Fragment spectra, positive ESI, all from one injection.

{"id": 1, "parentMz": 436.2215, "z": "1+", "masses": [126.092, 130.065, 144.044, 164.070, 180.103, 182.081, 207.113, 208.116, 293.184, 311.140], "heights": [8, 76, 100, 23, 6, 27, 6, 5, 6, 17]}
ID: Best ion formula, uncertain: C25H30N3O4+. Retention 226 s.
Annotated peaks: 311.140: C18H19N2O3+; 207.113: C11H15N2O2+; 182.081: C9H12NO3+; 180.103: C10H14NO2+; 164.070: C9H10NO2+; 144.044: C9H6NO+; 130.065: C9H8N+; 126.092: C7H12NO+

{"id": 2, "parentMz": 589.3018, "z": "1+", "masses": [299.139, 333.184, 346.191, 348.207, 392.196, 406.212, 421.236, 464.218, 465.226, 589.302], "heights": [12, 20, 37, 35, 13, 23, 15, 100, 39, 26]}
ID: C33H41N4O6+; most likely C33H40N4O6 as [M+H]+. No structure assigned. Class: Tetrapyrroles and derivatives. Retention 227 s.
Annotated peaks: 589.302: precursor; 465.226: C26H31N3O5+•; 464.218: C26H30N3O5+; 406.212: C24H28N3O3+; 392.196: C23H26N3O3+; 348.207: C22H26N3O+; 346.191: C22H24N3O+; 333.184: C21H23N3O+•; 299.139: C17H19N2O3+
Structure candidates for C33H40N4O6 [M+H]+, most likely first: CC=C1C(=CC2=NC(=Cc3[nH]c(CC4NC(=O)C(CC)=C4C)c(C)c3CCC(=O)O)C(CCC(=O)O)=C2C)NC(=O)C1C (in silico), p=0.10; not listed, p=0.90

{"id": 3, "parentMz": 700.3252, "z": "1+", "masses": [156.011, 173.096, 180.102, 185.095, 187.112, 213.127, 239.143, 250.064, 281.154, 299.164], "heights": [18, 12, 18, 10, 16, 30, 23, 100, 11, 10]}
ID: No confident match or formula. Retention 228 s.

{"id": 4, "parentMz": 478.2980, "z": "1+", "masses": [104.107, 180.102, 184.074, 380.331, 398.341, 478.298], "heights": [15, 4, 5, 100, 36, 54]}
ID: Best ion formula, uncertain: C27H44NO4S+. Retention 220 s.
Annotated peaks: 478.298: precursor; 398.341: C27H44NO+ (loss of SO3); 380.331: C27H42N+ (loss of H2O4S); 180.102: C10H14NO2+; 104.107: C5H14NO+

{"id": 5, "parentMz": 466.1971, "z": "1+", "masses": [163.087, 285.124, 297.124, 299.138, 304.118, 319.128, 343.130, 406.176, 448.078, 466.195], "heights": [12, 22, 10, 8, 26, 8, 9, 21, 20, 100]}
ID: C25H28N3O6+; most likely C25H27N3O6 as [M+H]+. No structure assigned. Class: Tetrapyrroles and derivatives. Retention 228 s.
Annotated peaks: 466.195: precursor; 406.176: C23H24N3O4+ (loss of C2H4O2); 343.130: C18H19N2O5+; 319.128: C16H19N2O5+; 304.118: C16H18NO5+; 299.138: C14H21NO6+•; 297.124: C17H17N2O3+; 285.124: C16H17N2O3+; 163.087: C9H11N2O+
Structure candidates for C25H27N3O6 [M+H]+, most likely first: Uroerythrin, C=CC1=C(C)C(=O)N=C1C=c1[nH]c(=Cc2[nH]c(O)c(C)c2CCC(=O)O)c(CCC(=O)O)c1C, p=0.21; C=CC1=C(C)C(=Cc2[nH]c(C=C3NC(=O)C(C)=C3CCC(=O)O)c(CCC(=O)O)c2C)NC1=O, p=0.19; not listed, p=0.60

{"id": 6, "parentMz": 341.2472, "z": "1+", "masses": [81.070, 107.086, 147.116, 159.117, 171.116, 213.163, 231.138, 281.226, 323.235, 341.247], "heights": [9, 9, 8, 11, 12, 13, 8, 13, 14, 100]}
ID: C23H33O2+; most likely C23H36O4 as [M+H-2H2O]+. No structure assigned. Class: Steroids and steroid derivatives. Retention 238 s.
Annotated peaks: 341.247: precursor; 281.226: C21H29+ (loss of C2H4O2); 231.138: C15H19O2+; 213.163: C16H21+; 159.117: C12H15+; 147.116: C11H15+; 107.086: C8H11+; 81.070: C6H9+
Structure candidates for C23H36O4 [M+H-2H2O]+, most likely first: Nor-3k, 7a-COOH, CC(CC(=O)O)C1CCC2C3C(O)CC4CC(=O)CCC4(C)C3CCC12C, p=0.30; CC(CC(=O)O)C1CCC2C3C=CC4CC(O)CCC4(C)C3CC(O)C12C, p=0.16; not listed, p=0.54

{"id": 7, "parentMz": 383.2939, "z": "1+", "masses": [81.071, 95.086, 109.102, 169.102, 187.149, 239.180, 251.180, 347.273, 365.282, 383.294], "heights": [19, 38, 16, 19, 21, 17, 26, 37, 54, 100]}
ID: The ion is C26H39O2+. Class: Steroids and steroid derivatives. Retention 235 s.
Annotated peaks: 383.294: precursor; 347.273: C26H35+ (loss of 2 H2O); 251.180: C19H23+; 239.180: C18H23+; 187.149: C14H19+; 169.102: C13H13+; 109.102: C8H13+; 95.086: C7H11+; 81.071: C6H9+
Structure candidates, most likely first: CC(=O)CCCC(C)C1CCC2C3=CC=C4CC(O)CC(O)C4(C)C3CCC21C as [M+H-H2O]+, p=0.11; CC(C=CC(C)C1CC(O)C2=C3CC(O)C4CC(O)CCC4(C)C3CCC21C)CO as [M+H-2H2O]+, p=0.03; not listed, p=0.86

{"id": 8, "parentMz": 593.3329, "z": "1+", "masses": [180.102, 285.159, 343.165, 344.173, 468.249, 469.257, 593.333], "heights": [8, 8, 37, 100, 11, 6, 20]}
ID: C33H45N4O6+; most likely C33H44N4O6 as [M+H]+. No structure assigned. Class: Tetrapyrroles and derivatives. Retention 214 s.
Annotated peaks: 593.333: precursor; 468.249: C26H34N3O5+; 344.173: C19H24N2O4+•; 343.165: C19H23N2O4+; 285.159: C17H21N2O2+; 180.102: C10H14NO2+
Structure candidates for C33H44N4O6 [M+H]+, most likely first: CCC1=C(C)C(Cc2[nH]c(C=C3N=C(CC4NC(=O)C(C)C4CC)C(C)=C3CCC(=O)O)c(CCC(=O)O)c2C)NC1=O (in silico), p=0.16; not listed, p=0.84

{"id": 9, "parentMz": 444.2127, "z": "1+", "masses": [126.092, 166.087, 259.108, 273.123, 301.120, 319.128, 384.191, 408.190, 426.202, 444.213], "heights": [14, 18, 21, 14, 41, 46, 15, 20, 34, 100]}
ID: C23H30N3O6+; most likely C23H29N3O6 as [M+H]+. No structure assigned. Retention 214 s.
Annotated peaks: 444.213: precursor; 426.202: C23H28N3O5+ (loss of H2O); 384.191: C21H26N3O4+ (loss of C2H4O2); 301.120: C16H17N2O4+; 273.123: C15H17N2O3+; 259.108: C14H15N2O3+; 166.087: C9H12NO2+; 126.092: C7H12NO+

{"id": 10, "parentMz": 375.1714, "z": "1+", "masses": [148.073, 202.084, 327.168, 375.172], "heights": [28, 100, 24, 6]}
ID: Tentative formulas, best first: C18H28N2NaO3S+, score 0.13. Precursor loses CH4S to 327.168. Retention 226 s.

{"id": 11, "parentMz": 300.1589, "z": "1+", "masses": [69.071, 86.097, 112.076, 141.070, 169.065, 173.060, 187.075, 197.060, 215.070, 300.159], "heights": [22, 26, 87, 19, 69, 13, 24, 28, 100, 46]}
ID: Tentatively O=C(C=CC=CC=Cc1ccc(O)c(O)c1)N1CCCCC1 (C18H21NO3, [M+H]+). Retention 237 s.
Annotated peaks: 300.159: precursor; 215.070: C13H11O3+ (loss of C5H11N); 197.060: C13H9O2+; 187.075: C12H11O2+; 173.060: C11H9O2+; 169.065: C12H9O+; 141.070: C11H9+; 112.076: C6H10NO+; 86.097: C5H12N+; 69.071: C5H9+
Structure candidates for C18H21NO3 [M+H]+, most likely first: O=C(C=CC=CC=Cc1ccc(O)c(O)c1)N1CCCCC1, p=0.56; not listed, p=0.44

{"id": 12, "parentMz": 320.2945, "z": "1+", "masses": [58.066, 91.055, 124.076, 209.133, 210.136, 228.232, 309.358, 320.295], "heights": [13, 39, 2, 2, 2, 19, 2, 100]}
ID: C21H38NO+; most likely C21H38NO as [M]+. No structure assigned. Class: Benzene and substituted derivatives. Retention 233 s.
Annotated peaks: 320.295: precursor; 228.232: C14H30NO+ (loss of C7H8); 124.076: C7H10NO+; 91.055: C7H7+; 58.066: C3H8N+
Structure candidates for C21H38NO [M]+, most likely first: benzyl-(12-hydroxydodecyl)-dimethylazanium, C[N+](C)(CCCCCCCCCCCCO)Cc1ccccc1, p=0.30; benzyl-(2-hydroxydodecyl)-dimethylazanium, CCCCCCCCCCC(O)C[N+](C)(C)Cc1ccccc1, p=0.12; benzyl-(11-hydroxydodecyl)-dimethylazanium, CC(O)CCCCCCCCCC[N+](C)(C)Cc1ccccc1, p=0.10; not listed, p=0.48

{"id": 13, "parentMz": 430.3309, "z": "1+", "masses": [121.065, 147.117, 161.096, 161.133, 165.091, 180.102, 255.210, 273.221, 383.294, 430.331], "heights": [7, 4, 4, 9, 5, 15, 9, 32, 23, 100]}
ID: C27H44NO3+; most likely C27H43NO3 as [M+H]+. No structure assigned. Retention 229 s.
Annotated peaks: 430.331: precursor; 383.294: C26H39O2+ (loss of CH5NO); 273.221: C19H29O+; 180.102: C10H14NO2+; 165.091: C10H13O2+; 161.133: C12H17+; 161.096: C11H13O+; 147.117: C11H15+; 121.065: C8H9O+

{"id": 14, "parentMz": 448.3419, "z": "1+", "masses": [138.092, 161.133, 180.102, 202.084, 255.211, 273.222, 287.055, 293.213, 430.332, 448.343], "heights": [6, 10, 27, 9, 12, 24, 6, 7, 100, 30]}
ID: The ion is C27H46NO4+. Class: Steroids and steroid derivatives. This scan alone may not settle the call. Retention 220 s.
Annotated peaks: 448.343: precursor; 430.332: C27H44NO3+ (loss of H2O); 273.222: C19H29O+; 255.211: C19H27+; 180.102: C10H14NO2+; 161.133: C12H17+; 138.092: C8H12NO+

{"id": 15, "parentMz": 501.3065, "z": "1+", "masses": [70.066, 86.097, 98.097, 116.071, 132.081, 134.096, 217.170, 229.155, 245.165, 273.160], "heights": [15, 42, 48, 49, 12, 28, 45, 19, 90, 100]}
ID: Tentative formulas, best first: C27H41N4O5+, score 0.15. By mass alone: 134.096 C9H12N+, 132.081 C9H10N+, 116.071 C5H10NO2+, 98.097 C6H12N+, 86.097 C5H12N+, 70.066 C4H8N+. Commonly read as 86.097 (leucine or isoleucine immonium), though other structures fit. Retention 214 s.

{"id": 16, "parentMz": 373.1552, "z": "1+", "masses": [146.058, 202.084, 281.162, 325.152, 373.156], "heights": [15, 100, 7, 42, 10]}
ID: Tentative formulas, best first: C18H26N2NaO3S+, score 0.11. Precursor loses CH4S to 325.152. Retention 221 s.

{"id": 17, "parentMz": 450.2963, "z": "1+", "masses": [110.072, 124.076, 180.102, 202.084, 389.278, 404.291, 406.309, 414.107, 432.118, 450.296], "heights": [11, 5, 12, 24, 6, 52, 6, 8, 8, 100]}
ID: Best ion formula, uncertain: C24H40N3O5+. Retention 223 s.
Annotated peaks: 450.296: precursor; 404.291: C23H38N3O3+ (loss of CH2O2); 180.102: C10H14NO2+; 124.076: C7H10NO+; 110.072: C5H8N3+

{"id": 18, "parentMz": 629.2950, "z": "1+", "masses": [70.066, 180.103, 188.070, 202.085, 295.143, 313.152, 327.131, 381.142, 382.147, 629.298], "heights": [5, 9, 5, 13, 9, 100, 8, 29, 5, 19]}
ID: C33H42N4NaO7+; most likely C33H42N4O7 as [M+Na]+. No structure assigned. Class: Tetrapyrroles and derivatives. Retention 231 s.
Annotated peaks: 629.298: precursor; 295.143: C16H20N2NaO2+; 202.085: C10H13NNaO2+; 180.103: C10H14NO2+; 70.066: C4H8N+

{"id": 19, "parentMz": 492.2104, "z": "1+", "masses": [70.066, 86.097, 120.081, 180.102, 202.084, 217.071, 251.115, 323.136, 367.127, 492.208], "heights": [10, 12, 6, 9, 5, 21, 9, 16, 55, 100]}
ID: By mass alone: 120.081 C8H10N+, 86.097 C5H12N+, 70.066 C4H8N+. Commonly read as 86.097 (leucine or isoleucine immonium), 70.066 (proline immonium), though other structures fit. Retention 213 s.

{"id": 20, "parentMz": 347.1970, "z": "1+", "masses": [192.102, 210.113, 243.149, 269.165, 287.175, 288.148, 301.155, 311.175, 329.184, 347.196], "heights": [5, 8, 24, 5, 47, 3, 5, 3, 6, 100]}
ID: Best ion formula, uncertain: C19H27N2O4+. Retention 225 s.
Annotated peaks: 347.196: precursor; 301.155: C17H21N2O3+ (loss of C2H6O); 287.175: C17H23N2O2+ (loss of C2H4O2); 269.165: C17H21N2O+ (loss of C2H6O3); 243.149: C15H19N2O+; 210.113: C11H16NO3+; 192.102: C11H14NO2+

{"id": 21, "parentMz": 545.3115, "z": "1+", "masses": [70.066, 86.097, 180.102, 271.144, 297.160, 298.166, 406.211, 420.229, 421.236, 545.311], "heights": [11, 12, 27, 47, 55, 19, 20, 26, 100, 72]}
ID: By mass alone: 86.097 C5H12N+, 70.066 C4H8N+. Retention 214 s.

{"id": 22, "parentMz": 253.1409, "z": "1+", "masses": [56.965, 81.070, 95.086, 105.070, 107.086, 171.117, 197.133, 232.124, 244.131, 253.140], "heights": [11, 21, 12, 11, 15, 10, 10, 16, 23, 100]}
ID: Best ion formula, uncertain: C12H22NaO4+. This ion alone may not settle the call. Retention 232 s.
Annotated peaks: 253.140: precursor; 107.086: C8H11+; 105.070: C8H9+; 95.086: C7H11+; 81.070: C6H9+

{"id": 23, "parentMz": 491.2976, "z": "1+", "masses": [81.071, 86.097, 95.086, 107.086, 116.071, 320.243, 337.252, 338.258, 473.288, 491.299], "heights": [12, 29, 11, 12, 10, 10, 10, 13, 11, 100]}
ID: Tentatively 2-octyl-1,3-thiazolidine-4-carboxylic acid, CCCCCCCCC1NC(C(=O)O)CS1 (C12H23NO2S, [2M+H]+). This ion alone may not settle the call. Retention 236 s.
Annotated peaks: 491.299: precursor; 473.288: C24H45N2O3S2+ (loss of H2O); 338.258: C19H34N2O3+•; 337.252: C16H37N2O3S+; 320.243: C17H38NS2+; 116.071: C5H10NO2+; 107.086: C8H11+; 95.086: C7H11+; 86.097: C5H12N+; 81.071: C6H9+

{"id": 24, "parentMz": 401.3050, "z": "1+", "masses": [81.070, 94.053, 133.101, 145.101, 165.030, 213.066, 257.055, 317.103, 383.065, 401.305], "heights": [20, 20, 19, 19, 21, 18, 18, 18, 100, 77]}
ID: The ion is C26H41O3+. Retention 229 s.
Annotated peaks: 401.305: precursor; 145.101: C11H13+; 133.101: C10H13+; 81.070: C6H9+
Structure candidates for C26H40O3 [M+H]+, most likely first: Inecalcitol, CC(CC#CC(C)(C)O)C1CCC2C(=CC=C3CC(O)CC(O)C3)CCCC21C, p=0.26; not listed, p=0.74

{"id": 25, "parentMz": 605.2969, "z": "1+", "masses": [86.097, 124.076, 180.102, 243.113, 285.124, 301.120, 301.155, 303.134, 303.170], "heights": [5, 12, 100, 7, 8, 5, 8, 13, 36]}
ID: C33H41N4O7+; most likely C33H40N4O7 as [M+H]+. No structure assigned. Class: Tetrapyrroles and derivatives. Retention 224 s.
Annotated peaks: 303.170: C17H23N2O3+; 303.134: C16H19N2O4+; 301.155: C17H21N2O3+; 285.124: C16H17N2O3+; 243.113: C14H15N2O2+; 180.102: C10H14NO2+; 124.076: C7H10NO+; 86.097: C5H12N+

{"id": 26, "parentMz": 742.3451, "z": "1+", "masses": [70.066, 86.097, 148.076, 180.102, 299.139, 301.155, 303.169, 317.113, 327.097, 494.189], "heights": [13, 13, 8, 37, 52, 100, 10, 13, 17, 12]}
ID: By mass alone: 86.097 C5H12N+. Retention 220 s.

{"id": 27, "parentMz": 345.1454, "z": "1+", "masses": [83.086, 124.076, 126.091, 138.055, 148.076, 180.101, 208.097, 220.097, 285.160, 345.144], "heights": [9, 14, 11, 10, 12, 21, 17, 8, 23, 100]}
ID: Best ion formula, uncertain: C18H21N2O5+. This scan alone may not settle the call. Retention 214 s.
Annotated peaks: 345.144: precursor; 220.097: C12H14NO3+; 208.097: C11H14NO3+; 180.101: C10H14NO2+; 148.076: C9H10NO+; 138.055: C7H8NO2+; 126.091: C7H12NO+; 124.076: C7H10NO+; 83.086: C6H11+

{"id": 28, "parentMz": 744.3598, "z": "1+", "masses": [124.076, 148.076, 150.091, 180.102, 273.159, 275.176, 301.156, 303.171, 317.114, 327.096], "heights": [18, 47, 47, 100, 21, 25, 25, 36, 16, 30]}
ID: By mass alone: 150.091 C9H12NO+, 124.076 C7H10NO+. Retention 216 s.

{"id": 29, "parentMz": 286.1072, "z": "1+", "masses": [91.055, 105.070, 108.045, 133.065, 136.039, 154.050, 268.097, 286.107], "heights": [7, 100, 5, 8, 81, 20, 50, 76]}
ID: Tentatively 2-hydroxy-5-(3-phenylpropanoylamino)benzoic acid, O=C(CCc1ccccc1)Nc1ccc(O)c(C(=O)O)c1 (C16H15NO4, [M+H]+). Class: Benzene and substituted derivatives. Retention 225 s.
Annotated peaks: 286.107: precursor; 268.097: C16H14NO3+ (loss of H2O); 154.050: C7H8NO3+; 136.039: C7H6NO2+; 133.065: C9H9O+; 108.045: C6H6NO+; 105.070: C8H9+; 91.055: C7H7+
Structure candidates for C16H15NO4 [M+H]+, most likely first: 2-hydroxy-5-(3-phenylpropanoylamino)benzoic acid, O=C(CCc1ccccc1)Nc1ccc(O)c(C(=O)O)c1, p=0.68; not listed, p=0.32

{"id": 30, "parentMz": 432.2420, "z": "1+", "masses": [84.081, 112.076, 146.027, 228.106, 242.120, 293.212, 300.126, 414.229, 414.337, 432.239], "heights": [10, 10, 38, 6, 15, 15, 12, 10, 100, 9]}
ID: Best ion formula, uncertain: C21H38NO6S+. This scan alone may not settle the call. Much of the strong signal is not assigned to this ion. Retention 222 s.

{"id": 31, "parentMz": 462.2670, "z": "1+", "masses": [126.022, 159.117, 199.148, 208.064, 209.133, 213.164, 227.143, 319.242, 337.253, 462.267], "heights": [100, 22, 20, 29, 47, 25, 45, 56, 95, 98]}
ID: Best ion formula, uncertain: C26H40NO4S+. Retention 217 s.
Annotated peaks: 462.267: precursor; 337.253: C24H33O+; 319.242: C24H31+; 227.143: C16H19O+; 213.164: C16H21+; 209.133: C16H17+; 208.064: C7H14NO4S+; 199.148: C15H19+; 159.117: C12H15+; 126.022: C2H8NO3S+

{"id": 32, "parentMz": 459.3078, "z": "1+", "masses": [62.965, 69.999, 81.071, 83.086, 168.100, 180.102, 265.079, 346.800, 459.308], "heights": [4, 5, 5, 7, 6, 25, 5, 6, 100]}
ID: The ion is C26H44NaO5+. This ion alone may not settle the call. Retention 235 s.

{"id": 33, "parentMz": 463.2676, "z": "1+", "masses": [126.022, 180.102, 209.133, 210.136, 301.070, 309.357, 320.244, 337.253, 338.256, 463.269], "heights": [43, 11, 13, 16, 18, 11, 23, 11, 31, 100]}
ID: No annotation. Retention 215 s.

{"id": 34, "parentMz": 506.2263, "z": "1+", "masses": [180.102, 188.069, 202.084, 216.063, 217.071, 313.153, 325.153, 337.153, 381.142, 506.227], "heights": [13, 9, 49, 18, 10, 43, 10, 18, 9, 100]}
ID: C26H33N3NaO6+; most likely C26H33N3O6 as [M+Na]+. No structure assigned. Retention 221 s.
Annotated peaks: 506.227: precursor; 381.142: C19H22N2NaO5+; 337.153: C18H22N2NaO3+; 325.153: C17H22N2NaO3+; 313.153: C16H22N2NaO3+; 217.071: C9H13O6+; 216.063: C10H11NNaO3+; 202.084: C10H13NNaO2+; 188.069: C9H11NNaO2+; 180.102: C10H14NO2+

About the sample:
Sample origin: Homo sapiens
Instrument: Q Exactive
Clinical group: rheumatoid arthritis
Treatment: anti-inflammatory diet
Method: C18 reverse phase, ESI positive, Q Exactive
Material: feces
Extract: methanol-water (1:1)
Time: visit T1
Project: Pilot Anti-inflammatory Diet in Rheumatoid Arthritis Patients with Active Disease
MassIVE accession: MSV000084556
